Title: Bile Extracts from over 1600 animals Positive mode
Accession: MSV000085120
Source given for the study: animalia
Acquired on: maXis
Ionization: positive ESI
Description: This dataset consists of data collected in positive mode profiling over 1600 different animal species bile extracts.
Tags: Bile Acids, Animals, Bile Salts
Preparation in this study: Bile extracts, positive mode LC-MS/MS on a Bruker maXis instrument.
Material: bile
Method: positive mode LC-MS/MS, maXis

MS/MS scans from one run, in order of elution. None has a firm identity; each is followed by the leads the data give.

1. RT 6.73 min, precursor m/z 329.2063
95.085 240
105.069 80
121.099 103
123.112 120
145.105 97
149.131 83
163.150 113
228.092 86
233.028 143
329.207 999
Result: Best ion formula, uncertain: C21H29O3+. A better scan would help confirm this.

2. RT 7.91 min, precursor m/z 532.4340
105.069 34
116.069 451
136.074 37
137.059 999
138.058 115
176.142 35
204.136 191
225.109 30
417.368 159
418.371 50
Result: Best ion formula, uncertain: C33H58NO4+. (p = 0.60).
Fragment ions: 116.069 C5H10NO2+; 137.059 C8H9O2+; 204.136 C13H18NO+; 417.368 C28H49O2+

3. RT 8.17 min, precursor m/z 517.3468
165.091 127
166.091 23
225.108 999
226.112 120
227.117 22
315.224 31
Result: Ranked ion formulas (unconfirmed): C26H49N2O8+ 0.13.

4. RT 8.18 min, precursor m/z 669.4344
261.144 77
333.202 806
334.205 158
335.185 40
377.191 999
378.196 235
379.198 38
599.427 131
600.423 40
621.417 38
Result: Best ion formula, uncertain: C40H61O8+. (p = 0.55).
Fragment ions: 333.202 C20H29O4+; 377.191 C21H29O6+; 599.427 C37H59O6+

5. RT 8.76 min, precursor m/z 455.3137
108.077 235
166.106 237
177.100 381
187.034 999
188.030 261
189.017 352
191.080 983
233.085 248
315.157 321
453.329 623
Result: Best ion formula, uncertain: C27H44NaO4+. A better scan would help confirm this. Much of the strong signal is not assigned to this ion.

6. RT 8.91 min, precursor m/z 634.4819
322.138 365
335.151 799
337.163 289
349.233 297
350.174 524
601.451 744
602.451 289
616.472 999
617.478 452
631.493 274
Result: Precursor loses H2O to 616.472, CH4O to 602.451.

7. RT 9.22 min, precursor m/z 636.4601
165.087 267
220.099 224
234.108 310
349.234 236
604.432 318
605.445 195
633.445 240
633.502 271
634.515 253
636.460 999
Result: Precursor loses CH4O to 604.432.

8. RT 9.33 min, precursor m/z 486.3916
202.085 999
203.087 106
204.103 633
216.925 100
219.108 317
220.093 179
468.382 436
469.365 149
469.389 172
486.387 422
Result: Precursor loses NH3 to 469.365, H2O to 468.382. Ranked ion formulas (unconfirmed): C28H56NO3S+ 0.12.

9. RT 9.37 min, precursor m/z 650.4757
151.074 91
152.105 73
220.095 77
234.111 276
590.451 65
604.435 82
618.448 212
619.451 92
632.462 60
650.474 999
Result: Precursor loses H2O to 632.462, CH4O to 618.448, C2H6O to 604.435, C2H4O2 to 590.451. Ranked ion formulas (unconfirmed): C34H69NO8P+ 0.52; C41H64NO5+ 0.44. If right, neutral C34H68NO8P, [M+H]+. Under C34H69NO8P+: peaks explained: 632.462 C34H67NO7P+, 618.448 C33H65NO7P+, 604.435 C32H63NO7P+, 590.451 C32H65NO6P+, 234.111 C13H16NO3+, 220.095 C12H14NO3+, 152.105 C9H14NO+, 151.074 C9H11O2+.

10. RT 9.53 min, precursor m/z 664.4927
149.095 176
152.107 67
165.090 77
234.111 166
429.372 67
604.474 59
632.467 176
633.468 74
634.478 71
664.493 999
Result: Best ion formula, uncertain: C36H72O8P+. What was isolated is the M+1 isotope of that ion.

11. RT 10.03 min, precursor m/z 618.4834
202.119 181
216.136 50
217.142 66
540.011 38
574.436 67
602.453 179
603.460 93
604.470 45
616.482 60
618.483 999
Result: Ranked ion formulas (unconfirmed): C34H69NO6P+ 0.43.

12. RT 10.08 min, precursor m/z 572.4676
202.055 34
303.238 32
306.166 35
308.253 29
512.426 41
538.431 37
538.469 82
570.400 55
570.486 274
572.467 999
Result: Not annotated.

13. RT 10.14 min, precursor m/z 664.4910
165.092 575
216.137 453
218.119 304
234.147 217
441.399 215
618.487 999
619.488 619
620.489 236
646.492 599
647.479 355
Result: Precursor loses CH2O2 to 618.487.

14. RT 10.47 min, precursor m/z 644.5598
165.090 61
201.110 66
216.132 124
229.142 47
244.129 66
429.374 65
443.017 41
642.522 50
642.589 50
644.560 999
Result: Ranked ion formulas (unconfirmed): C41H74NO4+ 0.25.

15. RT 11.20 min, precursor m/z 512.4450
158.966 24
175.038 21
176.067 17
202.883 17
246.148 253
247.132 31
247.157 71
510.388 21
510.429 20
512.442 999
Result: Ranked ion formulas (unconfirmed): C34H58NO2+ 0.57. If right, neutral C34H57NO2, [M+H]+.

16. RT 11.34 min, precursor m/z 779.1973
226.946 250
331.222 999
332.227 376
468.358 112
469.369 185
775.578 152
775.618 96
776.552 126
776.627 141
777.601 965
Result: Best ion formula, uncertain: C33H40NaO20+.

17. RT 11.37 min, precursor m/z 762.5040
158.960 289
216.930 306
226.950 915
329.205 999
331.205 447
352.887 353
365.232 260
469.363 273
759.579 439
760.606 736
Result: Best ion formula, uncertain: C41H74NNaO8P+. A better scan would help confirm this.

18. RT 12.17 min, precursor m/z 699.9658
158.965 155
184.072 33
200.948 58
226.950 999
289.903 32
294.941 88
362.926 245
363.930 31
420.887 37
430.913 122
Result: Reads as inorganic or metal-containing ion. (p = 0.80)
